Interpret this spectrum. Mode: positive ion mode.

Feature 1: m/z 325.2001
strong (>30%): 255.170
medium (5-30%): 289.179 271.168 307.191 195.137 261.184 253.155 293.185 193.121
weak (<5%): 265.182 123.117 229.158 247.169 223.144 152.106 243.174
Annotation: The ion is C18H29O5+. This scan alone may not settle the call. RT = 497 s

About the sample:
Source given for the study: environmental samples
Acquired on: LTQ Orbitrap Elite
This injection: material: sea spray aerosol on filter
Project: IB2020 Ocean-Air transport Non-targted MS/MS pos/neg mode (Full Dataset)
